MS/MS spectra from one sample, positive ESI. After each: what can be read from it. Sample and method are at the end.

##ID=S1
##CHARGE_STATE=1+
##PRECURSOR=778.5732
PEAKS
93.0700|5% [C7H9+]
95.0857|15% [C7H11+]
97.0649|9% [C6H9O+]
97.1013|7% [C7H13+]
107.0856|5% [C8H11+]
109.1014|11% [C8H13+]
120.9663|69%
121.1014|10% [C9H13+]
123.1171|5% [C9H15+]
135.1171|9% [C10H15+]
145.9981|14% [C2H6NNaO3P+]
146.9821|9% [C2H5NaO4P+]
149.1329|5% [C11H17+]
164.0087|100% [C2H8NNaO4P+]
167.9800|4%
176.9926|5% [C3H7NaO5P+]
262.2535|19% [C18H32N+]
279.2688|35% [C19H35O+]
386.2436|7% [C18H38NNaO4P+]
417.2387|8% [C19H39NaO6P+]
495.2853|29% [C25H45NaO6P+]
615.5721|25% [C41H75O3+ loss of C2H7NNaO4P]
637.5540|35%
653.6049|30%
654.6086|13%
655.5654|7% [C41H76NaO4+ loss of C2H6NO3P]
735.5312|79% [C41H77NaO7P+ loss of C2H5N]
778.5661|20% [C43H82NNaO7P+ precursor]
Result: C43H82NNaO7P+; most likely C43H82NO7P as [M+Na]+. No structure assigned. Class: Glycerophospholipids. RT 23.3 min.

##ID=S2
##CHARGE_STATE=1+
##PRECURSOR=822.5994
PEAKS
95.0857|3%
97.1013|2%
120.9663|59%
145.9980|5% [C2H6NNaO3P+]
164.0086|100% [C2H8NNaO4P+]
184.0737|5%
265.2531|3%
321.3151|5% [C22H41O+]
441.2384|7% [C21H39NaO6P+]
497.3008|4% [C25H47NaO6P+]
515.3112|3%
659.5984|80% [C43H79O4+ loss of C2H7NNaO4P]
681.5803|85%
699.5897|4%
779.5572|15% [C43H81NaO8P+ loss of C2H5N]
Result: C45H86NNaO8P+; most likely C45H86NO8P as [M+Na]+. No structure assigned. Class: Glycerophospholipids. RT 23.6 min.

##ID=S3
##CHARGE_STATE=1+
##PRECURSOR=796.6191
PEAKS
146.9821|65% [C2H5NaO4P+]
591.5721|49% [C39H75O3+]
613.5544|23%
736.5352|5%
737.5467|100% [C41H79NaO7P+ loss of C3H9N]
796.6151|14% [C44H88NNaO7P+ precursor]
Result: Tentative composition C44H88NNaO7P+. Class: Glycerophospholipids. RT 23.0 min.

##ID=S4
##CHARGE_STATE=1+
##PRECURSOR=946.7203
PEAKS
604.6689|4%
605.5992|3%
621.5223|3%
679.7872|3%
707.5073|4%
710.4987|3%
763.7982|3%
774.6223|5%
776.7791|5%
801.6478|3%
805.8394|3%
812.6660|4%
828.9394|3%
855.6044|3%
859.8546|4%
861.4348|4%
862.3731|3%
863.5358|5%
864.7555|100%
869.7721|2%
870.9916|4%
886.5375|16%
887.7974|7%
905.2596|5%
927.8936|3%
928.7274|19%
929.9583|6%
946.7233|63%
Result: Tentative composition C52H100NO13+. This scan alone may not settle the call. Much of the strong signal is not assigned to this ion. RT 23.3 min.

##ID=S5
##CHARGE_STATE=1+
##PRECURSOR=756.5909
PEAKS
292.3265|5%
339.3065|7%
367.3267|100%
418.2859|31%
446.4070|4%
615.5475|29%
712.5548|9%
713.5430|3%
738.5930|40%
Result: Tentative composition C43H83NO7P+. RT 23.1 min.

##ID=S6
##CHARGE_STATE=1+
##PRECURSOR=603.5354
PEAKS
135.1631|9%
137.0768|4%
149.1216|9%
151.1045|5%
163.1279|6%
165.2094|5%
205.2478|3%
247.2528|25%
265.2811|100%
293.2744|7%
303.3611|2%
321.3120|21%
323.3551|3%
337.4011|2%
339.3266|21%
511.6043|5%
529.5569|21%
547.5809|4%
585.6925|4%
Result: Tentative composition C39H71O4+. Much of the strong signal is not assigned to this ion. RT 23.5 min.

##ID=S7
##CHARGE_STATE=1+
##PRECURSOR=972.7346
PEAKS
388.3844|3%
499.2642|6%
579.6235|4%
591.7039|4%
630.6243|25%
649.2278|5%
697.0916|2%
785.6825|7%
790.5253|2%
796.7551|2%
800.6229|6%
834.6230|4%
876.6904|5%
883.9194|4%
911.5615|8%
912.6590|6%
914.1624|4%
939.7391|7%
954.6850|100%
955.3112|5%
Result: Tentative composition C54H102NO13+. RT 23.2 min.

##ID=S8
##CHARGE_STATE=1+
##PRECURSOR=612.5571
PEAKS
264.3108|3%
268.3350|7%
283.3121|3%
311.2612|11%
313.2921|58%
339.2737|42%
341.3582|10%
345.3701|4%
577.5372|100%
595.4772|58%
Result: Composition C37H74NO5+; not identified further. This scan alone may not settle the call. RT 23.6 min.

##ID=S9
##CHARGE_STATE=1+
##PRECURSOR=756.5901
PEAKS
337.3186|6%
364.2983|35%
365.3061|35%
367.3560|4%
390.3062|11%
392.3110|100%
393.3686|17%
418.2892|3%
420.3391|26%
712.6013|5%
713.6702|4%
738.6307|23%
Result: Tentative composition C43H83NO7P+. RT 23.4 min.

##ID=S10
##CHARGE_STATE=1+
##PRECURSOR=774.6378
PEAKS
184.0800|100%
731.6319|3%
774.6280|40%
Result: Tentative composition C44H89NO7P+. This scan alone may not settle the call. RT 23.2 min.

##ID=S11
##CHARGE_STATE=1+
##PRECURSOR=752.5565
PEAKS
93.0701|3%
95.0856|10% [C7H11+]
97.0649|8% [C6H9O+]
97.1013|8% [C7H13+]
107.0857|4% [C8H11+]
109.1013|8% [C8H13+]
111.1170|4% [C8H15+]
120.9662|57%
121.1013|9% [C9H13+]
123.1169|5% [C9H15+]
135.1171|9% [C10H15+]
145.9980|13% [C2H6NNaO3P+]
149.1327|4% [C11H17+]
164.0085|100% [C2H8NNaO4P+]
176.9924|5% [C3H7NaO5P+]
184.0735|8%
185.0773|3%
261.2582|5% [C19H33+]
279.2686|39% [C19H35O+]
293.2845|7% [C20H37O+]
386.2437|9% [C18H38NNaO4P+]
417.2376|8% [C19H39NaO6P+]
469.2694|28% [C23H43NaO6P+]
589.5562|33% [C39H73O3+ loss of C2H7NNaO4P]
611.5378|24% [C39H72NaO3+ loss of C2H8NO4P]
629.5474|5% [C39H74NaO4+ loss of C2H6NO3P]
709.5150|88% [C39H75NaO7P+ loss of C2H5N]
752.5574|12% [C41H80NNaO7P+ precursor]
Result: Tentative composition C41H80NNaO7P+. Class: Glycerophospholipids. This scan alone may not settle the call. RT 23.1 min.

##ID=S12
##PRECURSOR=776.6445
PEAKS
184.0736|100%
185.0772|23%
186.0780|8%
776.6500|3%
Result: Likely the lipid PC O-36:1 (C44H88NO7P, [M+H]+). What was isolated is the M+2 isotope of that ion. RT 23.1 min.

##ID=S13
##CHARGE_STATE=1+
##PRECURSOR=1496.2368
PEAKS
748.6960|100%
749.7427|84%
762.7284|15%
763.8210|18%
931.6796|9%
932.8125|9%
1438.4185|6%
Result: Tentative composition C84H173N2O14P2+. Another ion of the same compound would help confirm this. Much of the strong signal is not assigned to this ion. RT 23.0 min.

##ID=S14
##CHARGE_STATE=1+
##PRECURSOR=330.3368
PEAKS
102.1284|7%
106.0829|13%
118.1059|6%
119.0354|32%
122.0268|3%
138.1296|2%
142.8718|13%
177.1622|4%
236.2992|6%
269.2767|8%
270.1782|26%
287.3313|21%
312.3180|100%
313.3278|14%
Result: Tentative composition C20H44NO2+. Much of the strong signal is not assigned to this ion. RT 23.2 min.

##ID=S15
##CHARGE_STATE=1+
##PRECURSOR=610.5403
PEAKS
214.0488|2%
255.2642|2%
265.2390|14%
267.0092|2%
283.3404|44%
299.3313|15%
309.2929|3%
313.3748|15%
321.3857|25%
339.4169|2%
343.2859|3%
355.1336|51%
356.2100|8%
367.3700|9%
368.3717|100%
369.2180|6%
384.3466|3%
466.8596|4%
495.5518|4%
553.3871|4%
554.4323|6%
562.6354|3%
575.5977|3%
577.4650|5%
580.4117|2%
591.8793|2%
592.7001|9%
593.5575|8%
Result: Composition C37H72NO5+; not identified further. This scan alone may not settle the call. RT 23.0 min.

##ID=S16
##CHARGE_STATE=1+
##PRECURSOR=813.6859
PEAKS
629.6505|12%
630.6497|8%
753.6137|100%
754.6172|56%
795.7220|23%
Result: Tentative composition C47H94N2O6P+. This scan alone may not settle the call. RT 23.3 min.

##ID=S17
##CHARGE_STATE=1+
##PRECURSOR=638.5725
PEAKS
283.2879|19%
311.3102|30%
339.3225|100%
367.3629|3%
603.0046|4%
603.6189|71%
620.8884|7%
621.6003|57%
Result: Tentative composition C39H76NO5+. This scan alone may not settle the call. Much of the strong signal is not assigned to this ion. RT 23.5 min.

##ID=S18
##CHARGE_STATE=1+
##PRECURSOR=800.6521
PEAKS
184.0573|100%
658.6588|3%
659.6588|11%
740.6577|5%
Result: Tentative composition C46H91NO7P+. This scan alone may not settle the call. RT 23.2 min.

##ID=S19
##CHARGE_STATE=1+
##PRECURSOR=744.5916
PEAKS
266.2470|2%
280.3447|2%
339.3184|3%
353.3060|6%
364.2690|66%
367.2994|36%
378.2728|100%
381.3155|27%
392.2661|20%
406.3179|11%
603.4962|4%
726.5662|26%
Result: Tentative composition C42H83NO7P+. RT 23.6 min.

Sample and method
Source: Homo sapiens
Acquired on: LTQ Orbitrap Velos
Preparation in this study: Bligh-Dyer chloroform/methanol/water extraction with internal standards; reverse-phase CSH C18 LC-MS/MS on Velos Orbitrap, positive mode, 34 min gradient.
Sample metadata: treatment: viral protein NSP10 plasmid; strain: HEK293T; time: 48 h; material: cells
Dataset: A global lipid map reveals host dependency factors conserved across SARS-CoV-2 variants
